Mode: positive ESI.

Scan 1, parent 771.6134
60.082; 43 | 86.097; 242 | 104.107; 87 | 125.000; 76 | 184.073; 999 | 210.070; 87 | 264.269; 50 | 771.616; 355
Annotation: By mass alone: 104.107 C5H14NO+, 86.097 C5H12N+. Formula: undetermined. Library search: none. Retention 1052 s.

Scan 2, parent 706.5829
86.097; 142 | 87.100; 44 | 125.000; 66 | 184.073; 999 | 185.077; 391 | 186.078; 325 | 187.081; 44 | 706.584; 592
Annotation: By mass alone: 86.097 C5H12N+. Tentative formulas, best first: C38H81N3O6P+ 0.08. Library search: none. Retention 1053 s.

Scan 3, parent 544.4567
57.071; 329 <C4H9+> | 71.086; 200 <C5H11+> | 81.071; 166 <C6H9+> | 95.086; 205 <C7H11+> | 127.112; 222 <C8H15O+> | 155.143; 179 <C10H19O+> | 264.269; 216 <C18H34N+> | 355.284; 999 | 383.315; 608 | 544.461; 504 <C31H62NO6+ (precursor)>
Annotation: Ion formula C31H62NO6+; adduct and structure open. Class: Glycerolipids. Retention 1053 s.

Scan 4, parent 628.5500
57.071; 203 <C4H9+> | 69.071; 154 <C5H9+> | 81.071; 176 <C6H9+> | 95.086; 229 <C7H11+> | 141.128; 138 <C9H17O+> | 184.074; 243 | 313.273; 574 | 355.286; 396 <C21H39O4+> | 593.514; 999 <C37H69O5+ loss of H2O + NH3> | 611.522; 132
Annotation: Best ion formula, uncertain: C37H74NO6+. Retention 1053 s.

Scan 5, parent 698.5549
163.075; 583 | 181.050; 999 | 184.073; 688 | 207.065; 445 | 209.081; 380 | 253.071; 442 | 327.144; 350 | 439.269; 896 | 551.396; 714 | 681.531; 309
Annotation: Precursor loses NH3 to 681.531. Formula: undetermined. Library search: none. Retention 1055 s.

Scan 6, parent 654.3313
57.071; 49 <C4H9+> | 157.050; 170 <C7H9O4+> | 184.074; 377 | 337.023; 159 | 393.087; 245 <C15H23O8P2+> | 469.113; 71 | 525.180; 435 <C25H35O8P2+> | 581.243; 351 <C29H43O8P2+ loss of C4H11N> | 637.306; 999 <C33H51O8P2+ loss of NH3> | 654.328; 70 <C33H54NO8P2+ (precursor)>
Annotation: Best ion formula, uncertain: C33H54NO8P2+. Retention 1056 s.

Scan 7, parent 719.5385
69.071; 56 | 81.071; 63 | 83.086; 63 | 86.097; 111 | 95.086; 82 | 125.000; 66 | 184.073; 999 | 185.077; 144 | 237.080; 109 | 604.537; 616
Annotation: By mass alone: 95.086 C7H11+, 86.097 C5H12N+, 83.086 C6H11+, 81.071 C6H9+, 69.071 C5H9+. Formula: undetermined. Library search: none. Retention 1056 s.

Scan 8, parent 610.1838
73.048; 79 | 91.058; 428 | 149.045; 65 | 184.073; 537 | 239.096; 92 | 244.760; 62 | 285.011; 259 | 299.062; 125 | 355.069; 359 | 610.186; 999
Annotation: Reads as siloxane background ion. Retention 1059 s.

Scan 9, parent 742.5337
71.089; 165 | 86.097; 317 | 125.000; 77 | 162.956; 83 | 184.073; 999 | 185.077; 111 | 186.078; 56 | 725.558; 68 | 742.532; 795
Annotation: By mass alone: 86.097 C5H12N+. Tentative formulas, best first: C39H78NNaO8P+ 0.29. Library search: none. Retention 1059 s.

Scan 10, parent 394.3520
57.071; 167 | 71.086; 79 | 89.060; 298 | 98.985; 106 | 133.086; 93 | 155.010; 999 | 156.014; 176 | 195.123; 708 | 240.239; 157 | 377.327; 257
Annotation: Best ion formula, uncertain: C21H48NO5+. Retention 1061 s.

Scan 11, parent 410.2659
57.071; 115 <C4H9+> | 70.953; 138 | 71.086; 99 <C5H11+> | 81.071; 75 <C6H9+> | 85.102; 93 <C6H13+> | 95.086; 95 <C7H11+> | 98.985; 73 <H4O4P+> | 109.101; 63 <C8H13+> | 155.010; 592 <C3H8O5P+> | 393.240; 999 <C19H38O6P+ loss of NH3>
Annotation: Tentatively CPA(16:0/0:0), CCCCCCCCCCCCCCCC(=O)OCC1COP(=O)(O)O1 or a related isomer (C19H37O6P, [M+NH4]+). Retention 1062 s.
Chance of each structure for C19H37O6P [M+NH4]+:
- CPA(16:0/0:0), CCCCCCCCCCCCCCCC(=O)OCC1COP(=O)(O)O1: 0.40
- not listed: 0.60

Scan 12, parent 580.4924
57.071; 122 <C4H9+> | 149.096; 176 <C10H13O+> | 184.074; 172 | 201.164; 70 <C15H21+> | 229.158; 259 | 247.170; 138 <C16H23O2+> | 275.165; 64 <C17H23O3+> | 517.459; 203 | 563.468; 999 <C35H63O5+ loss of NH3> | 580.491; 457 <C35H66NO5+ (precursor)>
Annotation: C35H66NO5+; most likely C35H62O5 as [M+NH4]+. No structure assigned. Retention 1062 s.

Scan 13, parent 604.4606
55.019; 717 <C3H3O+> | 67.055; 316 <C5H7+> | 69.071; 415 <C5H9+> | 81.071; 344 <C6H9+> | 83.086; 319 <C6H11+> | 89.006; 276 <C3H5OS+> | 95.086; 429 <C7H11+> | 115.022; 408 <C5H7OS+> | 143.016; 785 <C6H7O2S+> | 587.434; 999 <C33H63O6S+ loss of NH3>
Annotation: Best ion formula, uncertain: C33H66NO6S+. Retention 1064 s.

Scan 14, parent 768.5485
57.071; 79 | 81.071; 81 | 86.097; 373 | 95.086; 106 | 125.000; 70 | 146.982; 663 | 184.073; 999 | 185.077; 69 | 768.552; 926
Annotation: By mass alone: 95.086 C7H11+, 86.097 C5H12N+, 81.071 C6H9+, 57.071 C4H9+. Formula: undetermined. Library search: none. Retention 1065 s.

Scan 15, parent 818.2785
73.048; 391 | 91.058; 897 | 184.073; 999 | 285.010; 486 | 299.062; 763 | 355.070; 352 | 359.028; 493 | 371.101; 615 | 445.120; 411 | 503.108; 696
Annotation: Formula: undetermined. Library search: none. Retention 1065 s.

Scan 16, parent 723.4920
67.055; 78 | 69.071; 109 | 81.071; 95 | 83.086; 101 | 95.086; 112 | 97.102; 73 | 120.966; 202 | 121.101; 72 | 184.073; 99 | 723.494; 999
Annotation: By mass alone: 121.101 C9H13+, 97.102 C7H13+, 95.086 C7H11+, 83.086 C6H11+, 81.071 C6H9+, 69.071 C5H9+, 67.055 C5H7+. Formula: undetermined. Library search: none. Retention 1066 s.

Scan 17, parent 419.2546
69.071; 81 <C5H9+> | 81.071; 95 <C6H9+> | 83.086; 83 <C6H11+> | 95.086; 115 <C7H11+> | 97.102; 78 <C7H13+> | 98.985; 195 <H4O4P+> | 121.101; 80 <C9H13+> | 155.010; 999 <C3H8O5P+> | 265.253; 443 | 419.255; 231 <C21H40O6P+ (precursor)>
Annotation: Tentatively CPA(18:1(9Z)/0:0), CCCCCCCCC=CCCCCCCCC(=O)OCC1COP(=O)(O)O1 or a related isomer (C21H39O6P, [M+H]+). Class: Glycerophospholipids. Retention 1066 s.

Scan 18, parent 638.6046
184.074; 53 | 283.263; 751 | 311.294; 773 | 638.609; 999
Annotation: Ion formula C40H80NO4+; adduct and structure open. Retention 1066 s.

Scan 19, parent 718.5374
67.055; 113 <C5H7+> | 69.071; 163 <C5H9+> | 81.070; 158 <C6H9+> | 83.086; 149 <C6H11+> | 95.086; 192 <C7H11+> | 97.102; 119 <C7H13+> | 109.101; 112 <C8H13+> | 121.101; 122 <C9H13+> | 184.073; 164 | 603.534; 999
Annotation: Ion formula C39H77NO8P+; adduct and structure open. Class: Glycerophospholipids. Retention 1067 s.

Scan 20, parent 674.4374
86.097; 112 <C5H12N+> | 184.073; 999 | 674.439; 446 <C35H65NO9P+ (precursor)>
Annotation: Best ion formula, uncertain: C35H65NO9P+. Class: Glycerophospholipids. Retention 1068 s.

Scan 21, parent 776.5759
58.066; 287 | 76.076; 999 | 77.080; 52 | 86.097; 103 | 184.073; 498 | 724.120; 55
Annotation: By mass alone: 86.097 C5H12N+, 76.076 C3H10NO+, 58.066 C3H8N+. Formula: undetermined. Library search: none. Retention 1069 s.

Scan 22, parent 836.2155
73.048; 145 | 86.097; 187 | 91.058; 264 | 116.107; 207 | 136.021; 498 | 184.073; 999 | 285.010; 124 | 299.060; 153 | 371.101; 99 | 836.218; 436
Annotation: By mass alone: 116.107 C6H14NO+, 86.097 C5H12N+. Formula: undetermined. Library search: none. Retention 1069 s.

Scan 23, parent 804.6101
69.071; 59 <C5H9+> | 86.097; 458 <C5H12N+> | 104.071; 70 <C4H10NO2+> | 104.107; 591 <C5H14NO+> | 125.000; 57 | 184.073; 999 | 603.534; 68
Annotation: C44H87NO9P+; most likely C44H86NO9P as [M+H]+. No structure assigned. Class: Glycerophospholipids. Retention 1069 s.

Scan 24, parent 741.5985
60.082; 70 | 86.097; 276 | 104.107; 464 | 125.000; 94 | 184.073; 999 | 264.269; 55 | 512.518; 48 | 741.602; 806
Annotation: By mass alone: 104.107 C5H14NO+, 86.097 C5H12N+, 60.082 C3H10N+. Commonly read as 104.107 (choline), though other structures fit. Formula: undetermined. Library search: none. Retention 1073 s.

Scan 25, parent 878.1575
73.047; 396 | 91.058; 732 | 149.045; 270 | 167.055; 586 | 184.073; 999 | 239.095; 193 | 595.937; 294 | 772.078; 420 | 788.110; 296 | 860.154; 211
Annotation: By mass alone: 149.045 C5H9O5+. Formula: undetermined. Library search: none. Retention 1073 s.

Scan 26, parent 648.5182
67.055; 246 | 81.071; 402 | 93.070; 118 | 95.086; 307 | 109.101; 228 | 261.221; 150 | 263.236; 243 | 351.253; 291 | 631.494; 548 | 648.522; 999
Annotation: Precursor loses NH3 to 631.494. By mass alone: 109.101 C8H13+, 95.086 C7H11+, 93.070 C7H9+, 81.071 C6H9+, 67.055 C5H7+. Formula: undetermined. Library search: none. Retention 1073 s.

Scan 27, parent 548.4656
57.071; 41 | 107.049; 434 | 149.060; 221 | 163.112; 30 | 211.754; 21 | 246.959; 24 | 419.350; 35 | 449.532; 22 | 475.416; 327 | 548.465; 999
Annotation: By mass alone: 163.112 C11H15O+, 107.049 C7H7O+, 57.071 C4H9+. Formula: undetermined. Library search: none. Retention 1075 s.

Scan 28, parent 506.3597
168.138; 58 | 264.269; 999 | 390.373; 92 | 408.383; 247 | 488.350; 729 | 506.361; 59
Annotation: Ion formula C26H53NO6P+; adduct and structure open. Retention 1076 s.

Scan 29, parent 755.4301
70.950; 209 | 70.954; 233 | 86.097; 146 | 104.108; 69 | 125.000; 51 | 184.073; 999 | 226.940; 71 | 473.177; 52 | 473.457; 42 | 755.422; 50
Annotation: By mass alone: 104.108 C5H14NO+, 86.097 C5H12N+. Formula: undetermined. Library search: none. Retention 1076 s.

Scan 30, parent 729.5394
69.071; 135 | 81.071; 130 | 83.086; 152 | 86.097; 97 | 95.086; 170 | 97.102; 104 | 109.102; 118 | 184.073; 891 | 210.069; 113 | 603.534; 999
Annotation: By mass alone: 109.102 C8H13+, 97.102 C7H13+, 95.086 C7H11+, 86.097 C5H12N+, 83.086 C6H11+, 81.071 C6H9+, 69.071 C5H9+. Formula: undetermined. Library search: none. Retention 1076 s.

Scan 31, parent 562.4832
59.061; 283 | 60.082; 999 <C3H10N+> | 264.268; 217 | 464.445; 56 | 544.412; 156 | 562.484; 262 <C35H64NO4+ (precursor)>
Annotation: Best ion formula, uncertain: C35H64NO4+. Retention 1076 s.

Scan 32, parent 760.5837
59.061; 93 | 60.082; 999 <C3H10N+> | 184.073; 282 | 603.534; 98 | 760.585; 757 <C42H83NO8P+ (precursor)>
Annotation: C42H83NO8P+; most likely C42H82NO8P as [M+H]+. No structure assigned. Class: Glycerophospholipids. Retention 1078 s.

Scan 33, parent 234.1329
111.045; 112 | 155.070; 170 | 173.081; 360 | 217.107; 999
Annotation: Ion formula C10H20NO5+; adduct and structure open. Retention 1078 s.

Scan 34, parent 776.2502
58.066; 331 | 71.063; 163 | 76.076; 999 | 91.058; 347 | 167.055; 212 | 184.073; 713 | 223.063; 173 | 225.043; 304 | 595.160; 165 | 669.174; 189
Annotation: By mass alone: 76.076 C3H10NO+, 58.066 C3H8N+. Formula: undetermined. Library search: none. Retention 1079 s.

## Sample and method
Mass spectrometer: Q Exactive
Preparation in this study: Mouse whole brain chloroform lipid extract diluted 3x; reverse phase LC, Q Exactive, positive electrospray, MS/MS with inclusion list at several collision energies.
Run details: method: reverse phase LC, Q Exactive, positive mode; material: lipid standard mix; run type: standard
Study: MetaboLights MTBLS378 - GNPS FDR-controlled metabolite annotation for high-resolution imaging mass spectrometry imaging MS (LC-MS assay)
Tags: GNPS Metabolomics MetaboLights
Repository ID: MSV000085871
